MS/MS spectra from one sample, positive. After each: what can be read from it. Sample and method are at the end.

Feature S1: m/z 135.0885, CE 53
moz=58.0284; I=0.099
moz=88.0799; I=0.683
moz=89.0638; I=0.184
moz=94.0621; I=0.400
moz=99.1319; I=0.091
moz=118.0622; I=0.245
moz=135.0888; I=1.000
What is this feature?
Precursor loses NH3 to 118.0622. Observed at 10.0 min.

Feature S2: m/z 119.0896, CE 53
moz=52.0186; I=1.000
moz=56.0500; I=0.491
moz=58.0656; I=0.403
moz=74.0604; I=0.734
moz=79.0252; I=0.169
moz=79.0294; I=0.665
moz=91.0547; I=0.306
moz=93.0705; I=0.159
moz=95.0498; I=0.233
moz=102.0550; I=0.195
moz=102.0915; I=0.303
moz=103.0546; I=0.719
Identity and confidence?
Ion formula C5H12NO2+; adduct and structure open. What was isolated is the M+1 isotope of that ion. Observed at 10.5 min.

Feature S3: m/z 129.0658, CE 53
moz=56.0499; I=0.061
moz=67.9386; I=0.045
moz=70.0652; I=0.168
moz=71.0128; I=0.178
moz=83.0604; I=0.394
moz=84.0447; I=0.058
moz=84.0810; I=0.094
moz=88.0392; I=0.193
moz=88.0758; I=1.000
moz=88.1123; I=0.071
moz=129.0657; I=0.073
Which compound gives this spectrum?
C5H9N2O2+; most likely C5H8N2O2 as [M+H]+. No structure assigned. Observed at 14.2 min.

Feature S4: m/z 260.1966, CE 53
moz=56.0498; I=0.129; label=C3H6N+
moz=67.0546; I=0.036
moz=84.0808; I=1.000; label=C5H10N+ (loss of C7H16N2O3)
moz=129.1022; I=0.049; label=C6H13N2O+ (loss of C6H13NO2)
moz=229.9991; I=0.036
moz=243.1710; I=0.040; label=C12H23N2O3+ (loss of NH3)
moz=260.1988; I=0.201; label=C12H26N3O3+ (precursor)
Annotation?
[M+H]+ of C12H25N3O3; probably H-Lys-Leu-OH, CC(C)CC(NC(=O)C(N)CCCCN)C(=O)O or a near isomer. Likely class: Carboxylic acids and derivatives. Observed at 15.5 min.

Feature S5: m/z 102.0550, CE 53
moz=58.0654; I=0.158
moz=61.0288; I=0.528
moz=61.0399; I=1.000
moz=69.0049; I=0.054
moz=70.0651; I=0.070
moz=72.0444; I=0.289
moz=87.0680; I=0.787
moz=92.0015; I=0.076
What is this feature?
Ion formula C4H8NO2+; adduct and structure open. The spectrum may be mixed. Observed at 22.4 min.

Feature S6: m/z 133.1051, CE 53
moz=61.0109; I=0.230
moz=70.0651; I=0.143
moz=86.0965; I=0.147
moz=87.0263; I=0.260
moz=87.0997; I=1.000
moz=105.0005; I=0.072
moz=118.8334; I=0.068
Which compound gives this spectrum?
Ion formula C6H14NO2+; adduct and structure open. What was isolated is the M+1 isotope of that ion. Observed at 22.5 min.

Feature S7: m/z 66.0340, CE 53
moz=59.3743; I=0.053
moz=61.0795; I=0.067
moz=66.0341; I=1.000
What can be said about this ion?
Tentative composition C4H4N+. This ion alone may not settle the call. Observed at 24.0 min.

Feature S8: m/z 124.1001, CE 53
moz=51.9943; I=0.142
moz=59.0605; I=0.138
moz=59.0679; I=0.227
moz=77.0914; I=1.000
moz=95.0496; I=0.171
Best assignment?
No confident match or formula. The spectrum may be mixed. Observed at 28.8 min.

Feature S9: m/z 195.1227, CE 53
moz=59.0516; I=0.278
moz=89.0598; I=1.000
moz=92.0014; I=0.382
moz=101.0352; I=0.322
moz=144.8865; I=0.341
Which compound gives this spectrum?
C8H19O5+; most likely C8H18O5 as [M+H]+. No structure assigned. Observed at 32.4 min.

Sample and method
MS platform: Thermo Q Exactive Orbitrap
Run type: pooled QC
Run details: chromatography: HILIC; Merck SeQuant ZIC-HILIC (150 x 2.1 mm, 5 µm); sample source: Quality Control; material: Duodenum; treatment group: Quality Control
Title: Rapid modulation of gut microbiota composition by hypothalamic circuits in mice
